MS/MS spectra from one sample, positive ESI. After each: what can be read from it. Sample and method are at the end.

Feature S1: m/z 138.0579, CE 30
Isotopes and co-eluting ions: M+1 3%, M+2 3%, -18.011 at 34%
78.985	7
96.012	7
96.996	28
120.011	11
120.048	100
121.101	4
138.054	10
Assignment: Formula candidates: C4H12NO2S+, score 0.80. If right, neutral C4H11NO2S, [M+H]+. Under C4H12NO2S+: fragment formulas: 120.048 C4H10NOS+, 96.012 CH6NO2S+, 78.985 CH3O2S+. Mass differences fit H2O to 120.048. It comes off at 858 s.

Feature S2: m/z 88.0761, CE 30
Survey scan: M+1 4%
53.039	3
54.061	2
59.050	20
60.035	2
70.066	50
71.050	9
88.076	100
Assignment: Ion C4H10NO+, likely [M+H]+ of C4H9NO; structure open. It comes off at 847 s.
Candidates for C4H9NO [M+H]+, with the chance of each: 3-aminobut-3-en-2-ol, C=C(N)C(C)O: 12%; 1-aminobut-3-en-1-ol, C=CCC(N)O: 4%; 2-methylazetidin-2-ol, CC1(O)CCN1: 4%; not listed: 80%
Annotated peaks: 53.039 = C4H5+; 59.050 = C3H7O+; 70.066 = C4H8N+; 71.050 = C4H7O+; 88.076 = C4H10NO+ precursor

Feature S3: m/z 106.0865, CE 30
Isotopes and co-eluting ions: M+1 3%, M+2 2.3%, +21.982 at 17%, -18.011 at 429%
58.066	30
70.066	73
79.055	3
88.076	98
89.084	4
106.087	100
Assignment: [M+H]+ of C4H11NO2; best candidate, uncertain: Diethanolamine, OCCNCCO. It comes off at 855 s.
Candidates for C4H11NO2 [M+H]+, with the chance of each: Diethanolamine, OCCNCCO: 62%; not listed: 38%
Annotated peaks: 58.066 = C3H8N+; 70.066 = C4H8N+; 88.076 = C4H10NO+; 106.087 = C4H12NO2+ precursor

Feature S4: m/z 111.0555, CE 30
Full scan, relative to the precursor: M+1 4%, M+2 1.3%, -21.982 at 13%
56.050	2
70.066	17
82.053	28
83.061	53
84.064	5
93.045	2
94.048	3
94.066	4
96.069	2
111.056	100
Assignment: Likely Imidazole-4-acetaldehyde, O=CCc1c[nH]cn1 (C5H6N2O, [M+H]+). Likely class: Azoles. It comes off at 852 s.
Candidates for C5H6N2O [M+H]+, with the chance of each: Imidazole-4-acetaldehyde, O=CCc1c[nH]cn1: 71%; not listed: 29%
Annotated peaks: 83.061 = C4H7N2+; 111.056 = C5H7N2O+ precursor

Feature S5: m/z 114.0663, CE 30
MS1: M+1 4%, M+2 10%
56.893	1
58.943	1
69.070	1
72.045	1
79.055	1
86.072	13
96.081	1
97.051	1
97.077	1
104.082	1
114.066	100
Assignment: Tentatively Creatinine, CN1CC(=O)NC1=N or a related isomer (C4H7N3O, [M+H]+). Likely class: Carboxylic acids and derivatives. It comes off at 858 s.
Candidates, with the chance of each: Creatinine, CN1CC(=O)NC1=N as [M+H]+: 38%; Creatine, CN(CC(=O)O)C(=N)N as [M+H-H2O]+: 7%; not listed: 55%
Annotated peaks: 72.045 = C3H6NO+; 86.072 = C3H8N3+; 114.066 = C4H8N3O+ precursor

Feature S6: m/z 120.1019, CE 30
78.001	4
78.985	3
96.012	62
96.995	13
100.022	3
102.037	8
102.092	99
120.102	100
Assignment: Best ion formula, uncertain: C5H14NO2+. The spectrum may be mixed. It comes off at 857 s.
Annotated peaks: 102.092 = C5H12NO+; 120.102 = C5H14NO2+ precursor

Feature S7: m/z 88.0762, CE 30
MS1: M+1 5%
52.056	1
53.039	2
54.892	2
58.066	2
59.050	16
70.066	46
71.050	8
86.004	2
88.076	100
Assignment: Ion C4H10NO+, likely [M+H]+ of C4H9NO; structure open. It comes off at 868 s.
Candidates for C4H9NO [M+H]+, with the chance of each: 3-aminobut-3-en-2-ol, C=C(N)C(C)O: 12%; 1-aminobut-3-en-1-ol, C=CCC(N)O: 4%; 2-methylazetidin-2-ol, CC1(O)CCN1: 4%; not listed: 80%
Annotated peaks: 59.050 = C3H7O+; 70.066 = C4H8N+; 71.050 = C4H7O+; 88.076 = C4H10NO+ precursor

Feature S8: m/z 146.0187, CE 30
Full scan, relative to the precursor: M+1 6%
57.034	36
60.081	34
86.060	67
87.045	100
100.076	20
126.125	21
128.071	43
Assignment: Unassigned. It comes off at 840 s.

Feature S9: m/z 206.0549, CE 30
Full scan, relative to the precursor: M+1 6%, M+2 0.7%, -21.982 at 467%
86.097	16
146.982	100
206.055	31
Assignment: Likely Phosphocholine, C[N+](C)(C)CCOP(=O)([O-])O (C5H14NO4P, [M+Na]+). It comes off at 858 s.
Candidates for C5H14NO4P [M+Na]+, with the chance of each: Phosphocholine, C[N+](C)(C)CCOP(=O)([O-])O: 74%; not listed: 26%
Annotated peaks: 86.097 = C5H12N+; 146.982 = C2H5NaO4P+; 206.055 = C5H14NNaO4P+ precursor

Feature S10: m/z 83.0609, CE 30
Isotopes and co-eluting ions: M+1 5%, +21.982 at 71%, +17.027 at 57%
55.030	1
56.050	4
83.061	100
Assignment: Best ion formula, uncertain: C4H7N2+. Likely class: Azoles. It comes off at 842 s.
Candidates for C4H6N2 [M+H]+, with the chance of each: Fomepizole, Cc1cn[nH]c1: 32%; 4-methylimidazole, Cc1cnc[nH]1: 12%; 1-Methylimidazole, Cn1ccnc1: 4%; 2-Methylimidazole, Cc1ncc[nH]1: 4%; not listed: 48%
Annotated peaks: 55.030 = C2H3N2+; 56.050 = C3H6N+; 83.061 = C4H7N2+ precursor

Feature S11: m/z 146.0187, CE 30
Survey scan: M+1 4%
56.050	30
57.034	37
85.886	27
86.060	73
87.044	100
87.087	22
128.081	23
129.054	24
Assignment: No confident match or formula. It comes off at 868 s.

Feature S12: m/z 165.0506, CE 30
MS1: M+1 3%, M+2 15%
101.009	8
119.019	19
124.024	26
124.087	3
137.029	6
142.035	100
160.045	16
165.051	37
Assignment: Likely magnesium adduct ion: MgC6H9N2O2+. It comes off at 864 s.

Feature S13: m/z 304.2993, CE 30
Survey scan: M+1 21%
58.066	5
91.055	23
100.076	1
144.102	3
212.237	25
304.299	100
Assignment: Tentatively Benzododecinium, CCCCCCCCCCCC[N+](C)(C)Cc1ccccc1 or a related isomer (C21H38N, [M]+). Likely class: Benzene and substituted derivatives. It comes off at 853 s.
Candidates for C21H38N [M]+, with the chance of each: Benzododecinium, CCCCCCCCCCCC[N+](C)(C)Cc1ccccc1: 52%; not listed: 48%
Annotated peaks: 58.066 = C3H8N+; 91.055 = C7H7+; 212.237 = C14H30N+; 304.299 = C21H38N+ precursor

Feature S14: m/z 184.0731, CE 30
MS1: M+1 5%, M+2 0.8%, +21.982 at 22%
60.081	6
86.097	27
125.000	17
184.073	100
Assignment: [M]+ of C5H15NO4P; best candidate, uncertain: Phosphocholine, C[N+](C)(C)CCOP(=O)([O-])O. It comes off at 857 s.
Candidates for C5H14NO4P [M]+, with the chance of each: Phosphocholine, C[N+](C)(C)CCOP(=O)([O-])O: 68%; not listed: 32%
Annotated peaks: 60.081 = C3H10N+; 86.097 = C5H12N+; 125.000 = C2H6O4P+; 184.073 = C5H15NO4P+ precursor

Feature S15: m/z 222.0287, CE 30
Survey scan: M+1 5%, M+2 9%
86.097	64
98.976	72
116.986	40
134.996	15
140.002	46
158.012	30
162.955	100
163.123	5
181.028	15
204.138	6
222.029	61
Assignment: Tentatively Phosphocholine, C[N+](C)(C)CCOP(=O)([O-])O or a related isomer (C5H14NO4P, [M+K]+). It comes off at 859 s.
Candidates for C5H14NO4P [M+K]+, with the chance of each: Phosphocholine, C[N+](C)(C)CCOP(=O)([O-])O: 38%; not listed: 62%
Annotated peaks: 86.097 = C5H12N+; 162.955 = C2H5KO4P+; 222.029 = C5H14KNO4P+ precursor

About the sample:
Species: Mus musculus
MS platform: Thermo Q Exactive HF-X Orbitrap
This injection: material: Liver; method: HILIC positive mode; treatment: fed (control); genotype: wild type; extract: acetonitrile/methanol/water 4/4/2
Study: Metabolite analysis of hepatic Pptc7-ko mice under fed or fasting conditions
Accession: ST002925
